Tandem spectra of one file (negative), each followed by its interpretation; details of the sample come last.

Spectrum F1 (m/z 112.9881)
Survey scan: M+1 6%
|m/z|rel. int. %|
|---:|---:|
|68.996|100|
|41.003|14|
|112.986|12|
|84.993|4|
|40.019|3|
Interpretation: Likely formula C4H2O4 ([M-H]-, ion C4HO4-). Retention 274 s. Collision energy 77.

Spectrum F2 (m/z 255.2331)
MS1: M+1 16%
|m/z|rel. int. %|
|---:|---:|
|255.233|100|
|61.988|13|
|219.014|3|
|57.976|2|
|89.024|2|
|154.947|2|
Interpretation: Best ion formula, uncertain: C16H31O2-. Retention 274 s. Collision energy 77.

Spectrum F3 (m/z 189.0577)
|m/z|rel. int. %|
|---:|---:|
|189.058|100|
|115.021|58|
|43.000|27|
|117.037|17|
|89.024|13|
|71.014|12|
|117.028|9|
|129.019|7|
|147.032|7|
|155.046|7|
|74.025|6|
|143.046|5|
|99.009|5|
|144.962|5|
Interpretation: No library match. Formula: undetermined. Neutral losses: C6H10O4 to 43.000. Low-mass fragments fit 99.009 C4H3O3-, 89.024 C3H5O3-, 71.014 C3H3O2-. Commonly read as 89.024 (lactate), though other structures fit. The spectrum may be mixed. Retention 275 s. Collision energy 77.

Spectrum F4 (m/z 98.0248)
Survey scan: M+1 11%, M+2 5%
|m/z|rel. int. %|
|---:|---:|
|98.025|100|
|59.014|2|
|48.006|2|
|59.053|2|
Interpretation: Likely formula C4H5NO2 ([M-H]-, ion C4H4NO2-). Retention 276 s. Collision energy 77.

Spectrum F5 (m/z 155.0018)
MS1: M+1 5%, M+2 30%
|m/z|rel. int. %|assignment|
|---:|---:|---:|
|59.014|100|C2H3O2-|
|111.020|64||
|74.025|20||
|41.999|13||
|76.970|8|CHO2S-|
|111.057|6||
|60.972|4||
|147.108|4||
|42.005|4||
Interpretation: Best ion formula, uncertain: C3H7O5S-. A better scan would help confirm this. Estimated probability 0.82. Retention 276 s. Collision energy 77.

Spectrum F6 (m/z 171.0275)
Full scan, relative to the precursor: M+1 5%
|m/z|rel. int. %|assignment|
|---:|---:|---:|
|89.024|100|C3H5O3-|
|129.005|10||
|43.019|4|C2H3O-|
|59.014|4|C2H3O2-|
|72.993|3||
|87.009|2||
|61.988|2||
|168.999|1||
|126.989|1||
|46.073|1||
|126.899|1||
|104.021|1||
|72.978|1||
|95.913|1||
Interpretation: [M-H+HCOONa]- of C4H8O3; best candidate, uncertain: 3-Hydroxyisobutyric acid, CC(CO)C(=O)O. Another ion of the same compound would help confirm this. Estimated probability 0.50. Retention 276 s. Collision energy 77.

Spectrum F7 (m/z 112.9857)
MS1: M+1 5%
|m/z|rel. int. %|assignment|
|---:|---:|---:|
|68.996|100|CF3-|
|41.003|14||
|112.986|11|C2F3O2- precursor|
|84.993|4||
|40.019|2||
|41.999|2||
Interpretation: [M-H]- of C2HF3O2, probably Trifluoroacetic acid, O=C(O)C(F)(F)F. Estimated probability 0.81. Retention 276 s. Collision energy 77.
Candidates for C2HF3O2 [M-H]-, with the chance of each: Trifluoroacetic acid, O=C(O)C(F)(F)F 81%; none of these 19%

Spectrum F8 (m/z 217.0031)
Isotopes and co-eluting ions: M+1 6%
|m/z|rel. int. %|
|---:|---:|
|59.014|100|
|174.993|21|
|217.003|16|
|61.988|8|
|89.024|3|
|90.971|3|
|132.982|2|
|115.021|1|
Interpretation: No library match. Formula candidates: C4H11O6P2-, score 0.13. Neutral losses: C2H2O to 174.993. Low-mass fragments fit 59.014 C2H3O2-. Retention 276 s. Collision energy 77.

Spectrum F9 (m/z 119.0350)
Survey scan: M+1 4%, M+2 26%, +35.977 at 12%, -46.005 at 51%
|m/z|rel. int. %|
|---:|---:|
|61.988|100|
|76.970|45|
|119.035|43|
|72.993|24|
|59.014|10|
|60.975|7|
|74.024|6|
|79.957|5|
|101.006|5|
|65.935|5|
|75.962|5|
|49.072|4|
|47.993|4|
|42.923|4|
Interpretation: Ion formula C4H7O4-; adduct and structure open. Retention 277 s. Collision energy 77.

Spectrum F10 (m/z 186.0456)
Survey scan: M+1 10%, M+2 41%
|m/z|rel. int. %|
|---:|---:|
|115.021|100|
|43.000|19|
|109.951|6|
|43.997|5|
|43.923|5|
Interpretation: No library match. Formula: undetermined. Retention 277 s. Collision energy 77.

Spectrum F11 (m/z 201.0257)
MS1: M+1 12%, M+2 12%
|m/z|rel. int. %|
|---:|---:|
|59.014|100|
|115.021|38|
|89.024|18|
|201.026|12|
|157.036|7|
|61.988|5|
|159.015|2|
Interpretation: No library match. Formula: undetermined. Retention 277 s. Collision energy 77.

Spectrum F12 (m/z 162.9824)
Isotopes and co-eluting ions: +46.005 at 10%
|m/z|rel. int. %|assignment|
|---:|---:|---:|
|118.993|100|C2F5-|
|61.988|30||
|68.026|10||
|52.926|4||
|66.010|3||
Interpretation: Best ion formula, uncertain: C3F5O2-. Estimated probability 0.87. Retention 278 s. Collision energy 77.

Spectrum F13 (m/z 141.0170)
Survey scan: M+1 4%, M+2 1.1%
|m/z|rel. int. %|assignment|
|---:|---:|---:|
|59.014|100|C2H3O2-|
|97.066|2||
|122.976|1||
Interpretation: Likely formula C4H8O4 ([M+Na-2H]-, ion C4H6NaO4-). Another ion of the same compound would help confirm this. Estimated probability 0.89. Retention 278 s. Collision energy 77.

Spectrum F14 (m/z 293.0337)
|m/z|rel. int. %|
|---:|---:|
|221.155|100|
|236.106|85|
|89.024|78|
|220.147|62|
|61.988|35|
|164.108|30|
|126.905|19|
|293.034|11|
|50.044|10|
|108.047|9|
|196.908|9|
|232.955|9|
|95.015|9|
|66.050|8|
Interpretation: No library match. Formula: undetermined. Low-mass fragments fit 89.024 C3H5O3-. Commonly read as 89.024 (lactate), though other structures fit. The spectrum may be mixed. Retention 278 s. Collision energy 77.

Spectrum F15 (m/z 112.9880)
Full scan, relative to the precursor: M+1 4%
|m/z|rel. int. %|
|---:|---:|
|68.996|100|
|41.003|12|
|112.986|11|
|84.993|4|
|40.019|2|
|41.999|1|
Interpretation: Likely formula C4H2O4 ([M-H]-, ion C4HO4-). Retention 279 s. Collision energy 77.

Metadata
Organism: Mus musculus
Mass spectrometer: Thermo orbitrap exploris 240
Sample metadata: genotype: control (empty vector); time: 24 h; material: differentiated brown adipocytes; treatment: 13C-labelled BCAA (Leu, Ile, Val) tracer; Cell; chromatography: HILIC; ACQUITY UPLC BEH Amide (100 × 2.1mm, 1.7um)
Title: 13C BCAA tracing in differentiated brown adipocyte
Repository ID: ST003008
